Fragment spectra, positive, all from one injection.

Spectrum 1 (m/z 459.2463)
- >30%: 146.9813 [C2H5NaO4P+] 459.2464 [C21H41NaO7P+ precursor]
- 5-30%: 313.2727 [C19H37O3+ loss of C2H4NaO4P]
- <5%: 109.1010 176.9919 257.2456 335.2536 403.2024 415.2209 [C19H37NaO6P+ loss of C2H4O]
Annotation: Tentatively C=COP(=O)(O)OCC(O)COC(=O)CCCCCCCCCCCCCCC or a related isomer (C21H41O7P, [M+Na]+). Class: Glycerophospholipids. Retention 18.2 min.
Ranked candidates for C21H41O7P [M+Na]+: C=COP(=O)(O)OCC(O)COC(=O)CCCCCCCCCCCCCCC, p=0.25 | CCCCCCCCCCCCCCCC(=O)OCC(O)COP1(=O)OCCO1 (in silico), p=0.10 | other, p=0.65

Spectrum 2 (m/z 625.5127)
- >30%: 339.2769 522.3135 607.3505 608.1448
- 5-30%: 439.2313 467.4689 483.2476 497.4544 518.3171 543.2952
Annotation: Ion formula probably C36H69N2O6+. This ion alone may not settle the call. Much of the strong signal is not assigned to this ion. Retention 17.8 min.

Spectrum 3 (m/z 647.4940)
- >30%: 318.1583 320.1833 350.1700
- 5-30%: 220.1054 233.0980 [C8H18NaO6+] 250.0295 280.0003 352.1983 476.3196 [C25H45N2NaO5+•] 547.4191
Annotation: Ion C36H68N2NaO6+, likely [M+Na]+ of C36H68N2O6; structure open. This scan alone may not settle the call. Retention 18.5 min.

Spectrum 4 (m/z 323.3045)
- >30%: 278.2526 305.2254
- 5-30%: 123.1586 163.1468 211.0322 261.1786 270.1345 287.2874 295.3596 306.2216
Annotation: Ion formula probably C20H39N2O+. This ion alone may not settle the call. Much of the strong signal is not assigned to this ion. Retention 18.4 min.

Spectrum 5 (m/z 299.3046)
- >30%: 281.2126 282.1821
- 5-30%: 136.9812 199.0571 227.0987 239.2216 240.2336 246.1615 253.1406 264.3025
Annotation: Ion formula probably C18H39N2O+. This scan alone may not settle the call. Much of the strong signal is not assigned to this ion. Retention 19.4 min.

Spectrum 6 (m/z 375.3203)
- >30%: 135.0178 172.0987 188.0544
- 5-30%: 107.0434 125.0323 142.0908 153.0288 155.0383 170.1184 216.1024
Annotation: Fragments with one fitting formula: 153.0288 C6H5N2O3+. Retention 17.5 min.

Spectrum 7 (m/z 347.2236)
- >30%: 206.0726 [C12H13ClN+ loss of C9H19N] 264.1508 [C16H23ClN+ loss of C5H9N] 330.1974 [C21H29ClN+ loss of NH3] 347.2241 [C21H32ClN2+ precursor]
- 5-30%: 170.0960 [C12H12N+ loss of C9H20ClN] 208.2053 [C14H26N+ loss of C7H6ClN]
- <5%: 142.1586 [C9H20N+] 171.1038 207.0803 295.2289
Annotation: Ion formula probably C21H32ClN2+. Retention 19.4 min.

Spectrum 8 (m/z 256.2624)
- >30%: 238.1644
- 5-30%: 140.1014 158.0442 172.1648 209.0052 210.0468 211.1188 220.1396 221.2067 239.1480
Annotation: Ion formula probably C16H34NO+. Much of the strong signal is not assigned to this ion. Retention 17.4 min.

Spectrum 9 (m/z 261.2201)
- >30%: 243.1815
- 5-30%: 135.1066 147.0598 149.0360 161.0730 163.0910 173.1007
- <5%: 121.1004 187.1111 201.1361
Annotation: The ion is C18H29O+. This scan alone may not settle the call. Much of the strong signal is not assigned to this ion. Retention 17.7 min.

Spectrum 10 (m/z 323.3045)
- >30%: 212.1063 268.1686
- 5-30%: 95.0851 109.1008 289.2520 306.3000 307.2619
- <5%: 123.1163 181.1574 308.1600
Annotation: The ion is C20H39N2O+. This scan alone may not settle the call. Much of the strong signal is not assigned to this ion. Retention 17.8 min.

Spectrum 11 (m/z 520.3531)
- >30%: 363.1706 [C20H28O4P+ loss of C10H23N]
- 5-30%: 307.1082 [C16H20O4P+] 419.2331 [C24H36O4P+ loss of C6H15N]
- <5%: 110.0597 145.0493 164.9296 184.0732 313.2722 475.2959
Annotation: Tentatively bis(2,4-ditert-butylphenyl) ethyl phosphate, CCOP(=O)(Oc1ccc(C(C)(C)C)cc1C(C)(C)C)Oc1ccc(C(C)(C)C)cc1C(C)(C)C (C30H47O4P, [M+NH4]+). Retention 19.2 min.
Ranked candidates for C30H47O4P [M+NH4]+: bis(2,4-ditert-butylphenyl) ethyl phosphate, CCOP(=O)(Oc1ccc(C(C)(C)C)cc1C(C)(C)C)Oc1ccc(C(C)(C)C)cc1C(C)(C)C, p=0.63 | other, p=0.37

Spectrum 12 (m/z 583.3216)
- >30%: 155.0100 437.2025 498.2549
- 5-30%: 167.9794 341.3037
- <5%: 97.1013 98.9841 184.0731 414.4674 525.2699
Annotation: Ion formula probably C27H52O11P+. This scan alone may not settle the call. Retention 18.9 min.

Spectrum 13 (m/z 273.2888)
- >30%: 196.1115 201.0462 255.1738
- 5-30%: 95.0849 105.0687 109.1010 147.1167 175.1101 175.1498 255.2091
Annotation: Unknown. Retention 18.3 min.

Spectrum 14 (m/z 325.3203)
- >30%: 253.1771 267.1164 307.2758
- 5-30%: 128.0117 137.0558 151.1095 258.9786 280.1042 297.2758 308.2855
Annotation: Ion formula probably C20H41N2O+. This scan alone may not settle the call. Much of the strong signal is not assigned to this ion. Retention 19.3 min.

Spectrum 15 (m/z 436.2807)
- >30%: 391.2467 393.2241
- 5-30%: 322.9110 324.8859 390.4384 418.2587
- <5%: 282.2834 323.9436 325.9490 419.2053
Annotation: The ion is C21H43NO6P+. This scan alone may not settle the call. Retention 19.1 min.

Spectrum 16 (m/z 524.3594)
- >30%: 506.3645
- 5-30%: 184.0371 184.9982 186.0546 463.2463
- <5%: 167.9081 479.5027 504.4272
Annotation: Ion formula probably C26H53NO7P+. The selected precursor is its M+2 isotope peak. Retention 19.0 min.

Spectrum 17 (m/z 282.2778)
- >30%: 282.2785 [C18H36NO+ precursor]
- 5-30%: 95.0854 [C7H11+ loss of C11H25NO] 97.1010 [C7H13+ loss of C11H23NO] 111.1166 [C8H15+ loss of C10H21NO] 114.0911 [C6H12NO+ loss of C12H24] 128.1067 [C7H14NO+ loss of C11H22] 135.1165 [C10H15+ loss of C8H21NO] 149.1321 [C11H17+ loss of C7H19NO] 247.2416 [C18H31+ loss of H2O + NH3] 265.2523 [C18H33O+ loss of NH3]
Annotation: A weak lead: FA 18:1 amide, C18H35NO, [M+H]+. Retention 18.4 min.

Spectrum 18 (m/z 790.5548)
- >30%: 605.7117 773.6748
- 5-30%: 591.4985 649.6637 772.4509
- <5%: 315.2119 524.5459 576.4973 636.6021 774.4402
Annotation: Ion formula probably C42H81NO10P+. Much of the strong signal is not assigned to this ion. Retention 18.2 min.

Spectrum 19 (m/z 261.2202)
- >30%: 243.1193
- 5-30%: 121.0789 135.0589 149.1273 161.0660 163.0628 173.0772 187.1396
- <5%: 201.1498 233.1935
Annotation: Ion formula probably C18H29O+. This scan alone may not settle the call. Much of the strong signal is not assigned to this ion. Retention 18.7 min.

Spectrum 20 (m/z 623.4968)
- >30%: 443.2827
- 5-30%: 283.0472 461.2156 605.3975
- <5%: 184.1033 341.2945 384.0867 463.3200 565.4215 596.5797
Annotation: Ion formula probably C36H67N2O6+. This ion alone may not settle the call. Much of the strong signal is not assigned to this ion. Retention 19.4 min.

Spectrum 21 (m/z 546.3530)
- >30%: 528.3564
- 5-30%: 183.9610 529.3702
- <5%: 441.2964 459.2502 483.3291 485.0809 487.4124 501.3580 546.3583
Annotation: The ion is C28H53NO7P+. This scan alone may not settle the call. Much of the strong signal is not assigned to this ion. Retention 17.6 min.

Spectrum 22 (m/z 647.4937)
- >30%: 320.2264 350.2523 [C17H36NO6+]
- 5-30%: 194.0668 220.0647 233.0823 250.1371 318.1783 476.4599 547.4734 [C35H63O4+ loss of CH5N2NaO2] 629.4261
Annotation: Ion C36H68N2NaO6+, likely [M+Na]+ of C36H68N2O6; structure open. This scan alone may not settle the call. Retention 17.5 min.

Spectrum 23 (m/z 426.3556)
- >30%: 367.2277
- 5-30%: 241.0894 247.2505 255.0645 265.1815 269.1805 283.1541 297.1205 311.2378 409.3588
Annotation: The ion is C25H48NO4+. This scan alone may not settle the call. Much of the strong signal is not assigned to this ion. Retention 17.9 min.

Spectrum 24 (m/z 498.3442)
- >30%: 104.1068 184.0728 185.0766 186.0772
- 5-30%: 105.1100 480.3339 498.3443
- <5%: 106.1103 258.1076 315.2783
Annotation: The ion is C24H51NO7P+. The selected precursor is its M+2 isotope peak. Retention 18.0 min.

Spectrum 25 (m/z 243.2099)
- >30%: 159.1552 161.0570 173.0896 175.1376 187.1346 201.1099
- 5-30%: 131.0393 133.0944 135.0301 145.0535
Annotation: Ion formula probably C18H27+. This ion alone may not settle the call. Much of the strong signal is not assigned to this ion. Retention 17.8 min.

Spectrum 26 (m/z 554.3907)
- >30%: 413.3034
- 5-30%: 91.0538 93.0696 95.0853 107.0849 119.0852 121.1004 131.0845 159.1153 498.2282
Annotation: Fragments with one fitting formula: 131.0845 C10H11+, 121.1004 C9H13+, 119.0852 C9H11+, 107.0849 C8H11+, 95.0853 C7H11+, 93.0696 C7H9+, 91.0538 C7H7+. Retention 18.0 min.

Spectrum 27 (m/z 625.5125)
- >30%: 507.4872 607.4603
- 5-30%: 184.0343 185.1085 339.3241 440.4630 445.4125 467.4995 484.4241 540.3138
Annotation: Ion formula probably C36H69N2O6+. This ion alone may not settle the call. Retention 18.8 min.

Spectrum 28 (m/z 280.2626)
- >30%: 245.2259 [C18H29+ loss of H2O + NH3] 263.2368 [C18H31O+ loss of NH3] 280.2630 [C18H34NO+ precursor]
- 5-30%: 95.0855 [C7H11+ loss of C11H23NO] 97.1011 [C7H13+ loss of C11H21NO] 109.1011 [C8H13+ loss of C10H21NO] 123.1167 [C9H15+ loss of C9H19NO] 135.1166 [C10H15+ loss of C8H19NO] 149.1323 [C11H17+ loss of C7H17NO] 179.1792 [C13H23+ loss of C5H11NO]
Annotation: Probably FA 18:2 amide, C18H33NO, as [M+H]+. Retention 19.4 min.

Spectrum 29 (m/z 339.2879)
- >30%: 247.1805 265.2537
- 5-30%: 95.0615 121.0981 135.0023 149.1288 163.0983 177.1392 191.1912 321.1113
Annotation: Ion formula probably C21H39O3+. Much of the strong signal is not assigned to this ion. Retention 19.0 min.

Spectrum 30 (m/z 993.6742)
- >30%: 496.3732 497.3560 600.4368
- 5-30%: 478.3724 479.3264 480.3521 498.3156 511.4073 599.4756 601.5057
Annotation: Ion formula probably C48H101N2O14P2+. The selected precursor is its M+2 isotope peak. Retention 18.1 min.

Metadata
Species: Mus musculus
Instrument: LTQ Orbitrap Velos
Study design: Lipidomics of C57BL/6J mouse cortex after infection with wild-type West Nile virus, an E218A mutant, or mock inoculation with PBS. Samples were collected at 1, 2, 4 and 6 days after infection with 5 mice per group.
Treatment: wild-type West Nile virus
Method: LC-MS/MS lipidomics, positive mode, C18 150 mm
Extract: MPLEx chloroform/methanol, lipid phase
Material: brain cortex
Strain: C57BL/6J
Time: 4 days
Project: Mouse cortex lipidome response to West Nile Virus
